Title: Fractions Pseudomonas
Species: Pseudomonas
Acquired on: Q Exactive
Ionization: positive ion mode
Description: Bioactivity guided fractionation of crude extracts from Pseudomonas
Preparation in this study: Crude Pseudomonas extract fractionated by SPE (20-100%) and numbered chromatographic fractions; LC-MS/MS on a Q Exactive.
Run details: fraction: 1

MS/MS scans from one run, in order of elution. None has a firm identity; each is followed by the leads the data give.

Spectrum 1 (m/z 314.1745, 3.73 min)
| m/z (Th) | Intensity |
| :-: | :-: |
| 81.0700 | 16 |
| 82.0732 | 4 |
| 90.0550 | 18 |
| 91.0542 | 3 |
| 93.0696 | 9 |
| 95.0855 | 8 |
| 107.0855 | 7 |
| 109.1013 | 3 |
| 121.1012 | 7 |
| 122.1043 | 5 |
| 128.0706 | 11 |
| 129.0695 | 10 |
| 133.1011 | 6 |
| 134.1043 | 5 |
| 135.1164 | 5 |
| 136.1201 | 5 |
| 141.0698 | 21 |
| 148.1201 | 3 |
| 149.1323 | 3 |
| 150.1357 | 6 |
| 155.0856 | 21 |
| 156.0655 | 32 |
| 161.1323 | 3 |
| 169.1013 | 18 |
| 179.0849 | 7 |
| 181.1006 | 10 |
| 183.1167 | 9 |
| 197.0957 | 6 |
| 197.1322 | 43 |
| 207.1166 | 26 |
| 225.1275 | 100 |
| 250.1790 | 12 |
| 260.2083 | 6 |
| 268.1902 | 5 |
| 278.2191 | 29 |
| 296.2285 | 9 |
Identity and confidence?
Best ion formula, uncertain: C19H24NO3+.
Peak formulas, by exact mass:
- 225.1275 = C16H17O+ (loss of C3H7NO2)
- 207.1166 = C16H15+ (loss of C3H9NO3)
- 197.1322 = C15H17+ (loss of C4H7NO3)
- 197.0957 = C14H13O+ (loss of C5H11NO2)
- 183.1167 = C14H15+ (loss of C5H9NO3)
- 181.1006 = C14H13+ (loss of C5H11NO3)
- 179.0849 = C14H11+ (loss of C5H13NO3)
- 169.1013 = C13H13+ (loss of C6H11NO3)
- 156.0655 = C7H10NO3+ (loss of C12H14)
- 155.0856 = C12H11+ (loss of C7H13NO3)
- 141.0698 = C11H9+ (loss of C8H15NO3)
- 135.1164 = C10H15+ (loss of C9H9NO3)
- 133.1011 = C10H13+ (loss of C9H11NO3)
- 129.0695 = C10H9+ (loss of C9H15NO3)
- 128.0706 = C6H10NO2+ (loss of C13H14O)
- 121.1012 = C9H13+ (loss of C10H11NO3)
- 107.0855 = C8H11+
- 95.0855 = C7H11+
- 93.0696 = C7H9+
- 90.0550 = C3H8NO2+
- 81.0700 = C6H9+

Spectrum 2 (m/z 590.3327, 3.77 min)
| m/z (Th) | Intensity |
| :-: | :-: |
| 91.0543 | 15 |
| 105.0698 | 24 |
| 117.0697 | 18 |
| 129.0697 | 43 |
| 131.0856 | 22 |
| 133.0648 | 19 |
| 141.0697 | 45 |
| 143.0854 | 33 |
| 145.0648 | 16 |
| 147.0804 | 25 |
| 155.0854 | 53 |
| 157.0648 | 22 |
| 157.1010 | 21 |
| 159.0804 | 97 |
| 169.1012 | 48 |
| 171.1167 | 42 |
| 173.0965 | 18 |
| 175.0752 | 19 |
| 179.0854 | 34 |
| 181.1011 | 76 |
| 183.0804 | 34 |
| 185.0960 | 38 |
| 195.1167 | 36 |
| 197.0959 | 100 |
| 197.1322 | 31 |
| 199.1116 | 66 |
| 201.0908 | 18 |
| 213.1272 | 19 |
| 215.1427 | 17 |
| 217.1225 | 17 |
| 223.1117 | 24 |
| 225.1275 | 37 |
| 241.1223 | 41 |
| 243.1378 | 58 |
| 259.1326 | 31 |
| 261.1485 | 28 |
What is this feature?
Ion C32H48NO9+, likely [M+NH4]+ of C32H44O9; structure open.
Peak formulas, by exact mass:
- 261.1485 = C16H21O3+
- 259.1326 = C16H19O3+
- 243.1378 = C16H19O2+
- 241.1223 = C16H17O2+
- 225.1275 = C16H17O+
- 223.1117 = C16H15O+
- 217.1225 = C14H17O2+
- 215.1427 = C15H19O+
- 213.1272 = C15H17O+
- 201.0908 = C13H13O2+
- 199.1116 = C14H15O+
- 197.1322 = C15H17+
- 197.0959 = C14H13O+
- 195.1167 = C15H15+
- 185.0960 = C13H13O+
- 183.0804 = C13H11O+
- 181.1011 = C14H13+
- 179.0854 = C14H11+
- 175.0752 = C11H11O2+
- 173.0965 = C12H13O+
- 171.1167 = C13H15+
- 169.1012 = C13H13+
- 159.0804 = C11H11O+
- 157.1010 = C12H13+
- 157.0648 = C11H9O+
- 155.0854 = C12H11+
- 147.0804 = C10H11O+
- 145.0648 = C10H9O+
- 143.0854 = C11H11+
- 141.0697 = C11H9+
- 133.0648 = C9H9O+
- 131.0856 = C10H11+
- 129.0697 = C10H9+
- 117.0697 = C9H9+
- 105.0698 = C8H9+
- 91.0543 = C7H7+

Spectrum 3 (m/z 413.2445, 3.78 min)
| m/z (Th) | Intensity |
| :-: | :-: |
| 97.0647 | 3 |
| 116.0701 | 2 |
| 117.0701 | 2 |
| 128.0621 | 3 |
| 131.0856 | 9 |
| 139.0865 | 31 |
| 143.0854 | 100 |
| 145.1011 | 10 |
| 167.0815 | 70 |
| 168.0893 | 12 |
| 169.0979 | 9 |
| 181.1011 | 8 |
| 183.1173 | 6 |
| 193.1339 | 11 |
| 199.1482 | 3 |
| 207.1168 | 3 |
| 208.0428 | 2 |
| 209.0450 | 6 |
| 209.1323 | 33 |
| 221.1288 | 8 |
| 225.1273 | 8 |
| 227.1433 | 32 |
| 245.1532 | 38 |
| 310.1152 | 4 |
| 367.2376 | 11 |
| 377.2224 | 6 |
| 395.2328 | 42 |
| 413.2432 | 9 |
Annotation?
Ion C24H33N2O4+, likely [M+H]+ of C24H32N2O4; structure open.
Peak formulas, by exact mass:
- 413.2432 = precursor
- 395.2328 = C24H31N2O3+ (loss of H2O)
- 377.2224 = C24H29N2O2+ (loss of 2 H2O)
- 367.2376 = C23H31N2O2+ (loss of CH2O2)
- 245.1532 = C16H21O2+ (loss of C8H12N2O2)
- 227.1433 = C16H19O+ (loss of C8H14N2O3)
- 225.1273 = C16H17O+ (loss of C8H16N2O3)
- 221.1288 = C12H17N2O2+ (loss of C12H16O2)
- 209.1323 = C16H17+
- 193.1339 = C11H17N2O+
- 183.1173 = C14H15+
- 181.1011 = C14H13+
- 169.0979 = C8H13N2O2+
- 168.0893 = C8H12N2O2+•
- 167.0815 = C8H11N2O2+
- 145.1011 = C11H13+
- 143.0854 = C11H11+
- 139.0865 = C7H11N2O+
- 131.0856 = C10H11+

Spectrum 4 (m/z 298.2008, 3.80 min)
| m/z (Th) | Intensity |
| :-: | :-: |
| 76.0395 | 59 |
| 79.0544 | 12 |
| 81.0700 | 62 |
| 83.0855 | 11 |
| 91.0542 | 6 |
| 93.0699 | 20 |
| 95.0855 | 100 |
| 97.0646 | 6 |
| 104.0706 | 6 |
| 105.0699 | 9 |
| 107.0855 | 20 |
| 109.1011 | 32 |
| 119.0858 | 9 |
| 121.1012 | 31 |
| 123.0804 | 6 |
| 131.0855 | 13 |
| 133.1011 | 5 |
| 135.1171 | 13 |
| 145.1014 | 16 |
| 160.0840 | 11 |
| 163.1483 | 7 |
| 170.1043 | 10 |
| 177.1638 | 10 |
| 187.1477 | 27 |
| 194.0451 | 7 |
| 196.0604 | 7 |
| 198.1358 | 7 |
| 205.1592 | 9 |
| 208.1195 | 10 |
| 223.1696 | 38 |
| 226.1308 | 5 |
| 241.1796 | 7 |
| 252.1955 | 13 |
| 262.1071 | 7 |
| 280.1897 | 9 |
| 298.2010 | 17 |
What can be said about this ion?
A weak lead: FA 14:2;O amide of glycine, C16H27NO4, [M+H]+.
Peak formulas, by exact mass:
- 298.2010 = precursor
- 280.1897 = C16H26NO3+ (loss of H2O)
- 252.1955 = C15H26NO2+ (loss of CH2O2)
- 241.1796 = C14H25O3+ (loss of C2H3NO)
- 223.1696 = C14H23O2+ (loss of C2H5NO2)
- 205.1592 = C14H21O+ (loss of C2H7NO3)
- 187.1477 = C14H19+ (loss of C2H9NO4)
- 177.1638 = C13H21+ (loss of C3H7NO4)
- 163.1483 = C12H19+ (loss of C4H9NO4)
- 145.1014 = C11H13+ (loss of C5H15NO4)
- 135.1171 = C10H15+ (loss of C6H13NO4)
- 133.1011 = C10H13+ (loss of C6H15NO4)
- 131.0855 = C10H11+ (loss of C6H17NO4)
- 123.0804 = C8H11O+ (loss of C8H17NO3)
- 121.1012 = C9H13+ (loss of C7H15NO4)
- 119.0858 = C9H11+ (loss of C7H17NO4)
- 109.1011 = C8H13+ (loss of C8H15NO4)
- 107.0855 = C8H11+ (loss of C8H17NO4)
- 105.0699 = C8H9+ (loss of C8H19NO4)
- 104.0706 = C4H10NO2+ (loss of C12H18O2)
- 97.0646 = C6H9O+
- 95.0855 = C7H11+
- 93.0699 = C7H9+
- 91.0542 = C7H7+
- 83.0855 = C6H11+
- 81.0700 = C6H9+
- 79.0544 = C6H7+
- 76.0395 = C2H6NO2+

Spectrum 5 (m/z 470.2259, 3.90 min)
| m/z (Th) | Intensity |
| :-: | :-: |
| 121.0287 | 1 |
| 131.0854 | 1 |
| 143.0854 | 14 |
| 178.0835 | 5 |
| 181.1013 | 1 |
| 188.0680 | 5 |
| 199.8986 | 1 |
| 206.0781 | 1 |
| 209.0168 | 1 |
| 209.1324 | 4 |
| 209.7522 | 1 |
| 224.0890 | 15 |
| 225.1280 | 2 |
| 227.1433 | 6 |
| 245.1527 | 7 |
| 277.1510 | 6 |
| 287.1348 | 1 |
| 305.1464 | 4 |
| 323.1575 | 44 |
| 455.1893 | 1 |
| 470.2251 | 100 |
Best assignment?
Best ion formula, uncertain: C23H33N3NaO6+.
Peak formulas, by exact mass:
- 470.2251 = precursor
- 323.1575 = C14H24N2NaO5+ (loss of C9H9NO)
- 305.1464 = C14H22N2NaO4+ (loss of C9H11NO2)
- 277.1510 = C13H22N2NaO3+ (loss of C10H11NO3)
- 245.1527 = C16H21O2+
- 227.1433 = C16H19O+
- 225.1280 = C16H17O+
- 224.0890 = C9H15NNaO4+
- 209.1324 = C16H17+
- 188.0680 = C9H11NNaO2+
- 178.0835 = C8H13NNaO2+
- 143.0854 = C11H11+

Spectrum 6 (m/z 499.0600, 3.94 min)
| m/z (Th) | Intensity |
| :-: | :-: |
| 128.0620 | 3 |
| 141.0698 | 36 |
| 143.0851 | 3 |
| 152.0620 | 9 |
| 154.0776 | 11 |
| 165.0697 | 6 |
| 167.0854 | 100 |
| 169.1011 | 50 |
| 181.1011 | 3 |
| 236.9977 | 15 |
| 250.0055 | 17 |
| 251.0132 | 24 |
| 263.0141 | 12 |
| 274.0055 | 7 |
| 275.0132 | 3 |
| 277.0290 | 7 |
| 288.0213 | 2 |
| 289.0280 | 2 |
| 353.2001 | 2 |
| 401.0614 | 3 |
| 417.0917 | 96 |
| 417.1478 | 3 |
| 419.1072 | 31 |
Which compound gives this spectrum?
Fragments with one fitting formula: 169.1011 C13H13+, 141.0698 C11H9+. No confident formula. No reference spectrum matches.

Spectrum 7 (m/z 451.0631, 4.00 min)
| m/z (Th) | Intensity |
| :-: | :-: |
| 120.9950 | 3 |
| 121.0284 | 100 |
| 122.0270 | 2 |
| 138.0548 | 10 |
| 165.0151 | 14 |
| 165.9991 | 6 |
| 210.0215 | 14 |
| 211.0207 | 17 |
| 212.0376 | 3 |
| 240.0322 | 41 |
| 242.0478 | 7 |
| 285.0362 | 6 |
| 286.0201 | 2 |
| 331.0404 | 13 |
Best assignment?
Candidate ion formulas, none certain: C19H19N2O7S2+, score 0.59. The first would be C19H18N2O7S2 as [M+H]+. Assuming C19H19N2O7S2+: assigned ions: 331.0404 C12H15N2O5S2+, 285.0362 C11H13N2O3S2+, 242.0478 C10H12NO4S+, 240.0322 C10H10NO4S+, 210.0215 C9H8NO3S+, 138.0548 C7H8NO2+, 121.0284 C7H5O2+. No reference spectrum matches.

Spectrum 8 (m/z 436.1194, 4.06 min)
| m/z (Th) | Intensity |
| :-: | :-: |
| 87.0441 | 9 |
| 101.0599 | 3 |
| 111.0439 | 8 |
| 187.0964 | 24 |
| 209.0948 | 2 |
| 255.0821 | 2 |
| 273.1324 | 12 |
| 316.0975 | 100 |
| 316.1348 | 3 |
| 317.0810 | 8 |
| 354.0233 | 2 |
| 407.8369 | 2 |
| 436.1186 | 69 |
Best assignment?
Candidate ion formulas, none certain: C15H22N3O12+, score 0.71. The first would be C15H21N3O12 as [M+H]+. Assuming C15H22N3O12+: fragments: 316.0975 C8H18N3O10+, 273.1324 C13H21O6+, 187.0964 C9H15O4+, 111.0439 C6H7O2+, 87.0441 C4H7O2+. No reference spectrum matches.

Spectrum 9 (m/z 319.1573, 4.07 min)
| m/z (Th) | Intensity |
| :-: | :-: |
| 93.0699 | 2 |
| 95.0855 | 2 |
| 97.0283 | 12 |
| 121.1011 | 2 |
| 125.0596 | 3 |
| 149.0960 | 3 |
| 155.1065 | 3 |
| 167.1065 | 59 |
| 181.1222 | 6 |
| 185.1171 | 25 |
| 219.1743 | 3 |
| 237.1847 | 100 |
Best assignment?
Best ion formula, uncertain: C15H27O5S+.
Peak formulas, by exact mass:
- 237.1847 = C15H25O2+ (loss of H2O3S)
- 185.1171 = C10H17O3+ (loss of C5H10O2S)
- 181.1222 = C11H17O2+ (loss of C4H10O3S)
- 167.1065 = C10H15O2+ (loss of C5H12O3S)
- 97.0283 = C5H5O2+

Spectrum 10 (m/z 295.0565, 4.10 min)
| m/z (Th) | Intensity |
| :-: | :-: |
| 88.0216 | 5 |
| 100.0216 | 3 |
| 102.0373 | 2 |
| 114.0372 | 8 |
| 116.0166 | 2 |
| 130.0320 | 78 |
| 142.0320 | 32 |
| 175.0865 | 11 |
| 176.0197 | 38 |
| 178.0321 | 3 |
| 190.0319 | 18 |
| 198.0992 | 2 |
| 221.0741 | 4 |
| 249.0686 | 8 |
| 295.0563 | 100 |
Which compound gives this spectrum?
Ion C13H15N2O2S2+, likely [M+H]+ of C13H14N2O2S2; structure open.
Structure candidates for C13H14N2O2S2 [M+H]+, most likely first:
- 0.19 CN1C(=O)CSC1C1CSC(c2ccccc2O)=N1 (in silico)
- 0.81 something else
Peak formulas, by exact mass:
- 295.0563 = precursor
- 249.0686 = C12H13N2O2S+ (loss of CH2S)
- 221.0741 = C11H13N2OS+ (loss of C2H2OS)
- 190.0319 = C10H8NOS+ (loss of C3H7NOS)
- 176.0197 = C6H10NOS2+ (loss of C7H5NO)
- 175.0865 = C10H11N2O+ (loss of C3H4OS2)
- 142.0320 = C6H8NOS+ (loss of C7H7NOS)
- 130.0320 = C5H8NOS+ (loss of C8H7NOS)
- 114.0372 = C5H8NS+ (loss of C8H7NO2S)
- 88.0216 = C3H6NS+

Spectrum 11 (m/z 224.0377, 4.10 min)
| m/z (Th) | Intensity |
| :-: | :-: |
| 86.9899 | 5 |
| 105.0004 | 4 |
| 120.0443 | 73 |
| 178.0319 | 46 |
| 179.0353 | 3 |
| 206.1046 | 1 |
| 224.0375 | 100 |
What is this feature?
Tentatively Dihydroaeruginoic acid, O=C(O)C1CSC(c2ccccc2O)=N1 (C10H9NO3S, [M+H]+). Likely class: Carboxylic acids and derivatives.
Structure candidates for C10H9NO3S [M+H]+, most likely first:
- 0.55 Dihydroaeruginoic acid, O=C(O)C1CSC(c2ccccc2O)=N1
- 0.45 something else
Peak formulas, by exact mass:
- 224.0375 = precursor
- 178.0319 = C9H8NOS+ (loss of CH2O2)
- 120.0443 = C7H6NO+ (loss of C3H4O2S)
- 105.0004 = C3H5O2S+ (loss of C7H5NO)
- 86.9899 = C3H3OS+ (loss of C7H7NO2)

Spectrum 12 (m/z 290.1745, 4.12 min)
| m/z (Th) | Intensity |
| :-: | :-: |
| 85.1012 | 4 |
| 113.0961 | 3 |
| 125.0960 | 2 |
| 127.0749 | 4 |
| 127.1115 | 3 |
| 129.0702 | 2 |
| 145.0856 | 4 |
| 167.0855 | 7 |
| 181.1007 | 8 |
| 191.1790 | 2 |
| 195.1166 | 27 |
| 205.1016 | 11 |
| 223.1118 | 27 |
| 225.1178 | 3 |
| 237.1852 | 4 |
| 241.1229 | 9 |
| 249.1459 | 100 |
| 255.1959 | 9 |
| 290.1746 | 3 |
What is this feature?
Best ion formula, uncertain: C17H24NO3+. This scan alone may not settle the call. Much of the strong signal is not assigned to this ion.

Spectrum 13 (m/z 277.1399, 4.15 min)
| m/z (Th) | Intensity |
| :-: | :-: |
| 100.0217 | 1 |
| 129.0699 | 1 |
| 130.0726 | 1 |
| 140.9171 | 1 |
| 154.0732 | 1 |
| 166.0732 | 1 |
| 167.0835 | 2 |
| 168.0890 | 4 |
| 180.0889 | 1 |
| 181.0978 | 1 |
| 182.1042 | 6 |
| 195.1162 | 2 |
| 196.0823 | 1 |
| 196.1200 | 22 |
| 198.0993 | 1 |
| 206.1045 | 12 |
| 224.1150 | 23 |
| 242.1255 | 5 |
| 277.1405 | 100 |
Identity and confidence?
Ion formula C14H22NaO4+; adduct and structure open. Another ion of the same compound would help confirm this.

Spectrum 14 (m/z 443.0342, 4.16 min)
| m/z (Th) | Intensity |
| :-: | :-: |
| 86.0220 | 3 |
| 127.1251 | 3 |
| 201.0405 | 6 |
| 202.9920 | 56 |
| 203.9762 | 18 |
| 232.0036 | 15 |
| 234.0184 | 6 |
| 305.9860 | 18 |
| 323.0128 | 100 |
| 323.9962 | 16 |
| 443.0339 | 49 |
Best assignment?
Candidate ion formulas, none certain: C17H17Cl2N4O4S+, score 0.10. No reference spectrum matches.

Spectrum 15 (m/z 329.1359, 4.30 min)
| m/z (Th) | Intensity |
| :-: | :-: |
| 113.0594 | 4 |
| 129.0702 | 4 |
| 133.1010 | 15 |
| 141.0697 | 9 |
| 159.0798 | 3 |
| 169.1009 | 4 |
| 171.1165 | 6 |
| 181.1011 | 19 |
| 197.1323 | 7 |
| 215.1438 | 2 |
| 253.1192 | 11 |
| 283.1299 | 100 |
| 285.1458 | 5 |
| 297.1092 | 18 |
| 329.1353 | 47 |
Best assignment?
Best ion formula, uncertain: C17H22NaO5+. Another ion of the same compound would help confirm this.
Peak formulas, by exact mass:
- 329.1353 = precursor
- 297.1092 = C16H18NaO4+ (loss of CH4O)
- 285.1458 = C16H22NaO3+ (loss of CO2)
- 283.1299 = C16H20NaO3+ (loss of CH2O2)
- 253.1192 = C15H18NaO2+ (loss of C2H4O3)
- 197.1323 = C15H17+ (loss of C2H5NaO5)
- 181.1011 = C14H13+ (loss of C3H9NaO5)
- 171.1165 = C13H15+ (loss of C4H7NaO5)
- 141.0697 = C11H9+ (loss of C6H13NaO5)
- 133.1010 = C10H13+ (loss of C7H9NaO5)
- 129.0702 = C10H9+

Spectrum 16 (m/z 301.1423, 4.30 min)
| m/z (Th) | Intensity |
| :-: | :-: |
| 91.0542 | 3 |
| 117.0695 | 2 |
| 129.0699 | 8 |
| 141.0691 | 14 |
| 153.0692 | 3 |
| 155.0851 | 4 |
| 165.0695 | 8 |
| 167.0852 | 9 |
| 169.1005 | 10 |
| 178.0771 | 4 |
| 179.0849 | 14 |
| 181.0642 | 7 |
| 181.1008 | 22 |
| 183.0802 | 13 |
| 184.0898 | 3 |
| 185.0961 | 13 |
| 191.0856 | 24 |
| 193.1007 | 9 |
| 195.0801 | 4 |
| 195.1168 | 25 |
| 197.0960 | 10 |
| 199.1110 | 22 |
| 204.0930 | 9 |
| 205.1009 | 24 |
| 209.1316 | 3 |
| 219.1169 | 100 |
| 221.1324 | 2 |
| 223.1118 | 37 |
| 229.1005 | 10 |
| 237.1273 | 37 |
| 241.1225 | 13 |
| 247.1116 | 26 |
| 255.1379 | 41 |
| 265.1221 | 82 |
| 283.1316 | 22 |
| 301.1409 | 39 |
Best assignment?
Best ion formula, uncertain: C18H21O4+.
Peak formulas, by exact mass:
- 301.1409 = precursor
- 283.1316 = C18H19O3+ (loss of H2O)
- 265.1221 = C18H17O2+ (loss of 2 H2O)
- 255.1379 = C17H19O2+ (loss of CH2O2)
- 247.1116 = C18H15O+ (loss of 3 H2O)
- 241.1225 = C16H17O2+ (loss of C2H4O2)
- 237.1273 = C17H17O+ (loss of CH2O2 + H2O)
- 229.1005 = C18H13+ (loss of H8O4)
- 223.1118 = C16H15O+ (loss of C2H6O3)
- 219.1169 = C17H15+ (loss of CH6O4)
- 205.1009 = C16H13+ (loss of C2H8O4)
- 199.1110 = C14H15O+ (loss of C4H6O3)
- 197.0960 = C14H13O+ (loss of C4H8O3)
- 195.1168 = C15H15+ (loss of C3H6O4)
- 195.0801 = C14H11O+ (loss of C4H10O3)
- 193.1007 = C15H13+ (loss of C3H8O4)
- 191.0856 = C15H11+ (loss of C3H10O4)
- 185.0961 = C13H13O+ (loss of C5H8O3)
- 183.0802 = C13H11O+ (loss of C5H10O3)
- 181.1008 = C14H13+ (loss of C4H8O4)
- 181.0642 = C13H9O+ (loss of C5H12O3)
- 179.0849 = C14H11+ (loss of C4H10O4)
- 169.1005 = C13H13+ (loss of C5H8O4)
- 167.0852 = C13H11+ (loss of C5H10O4)
- 165.0695 = C13H9+ (loss of C5H12O4)
- 155.0851 = C12H11+ (loss of C6H10O4)
- 141.0691 = C11H9+ (loss of C7H12O4)
- 129.0699 = C10H9+ (loss of C8H12O4)
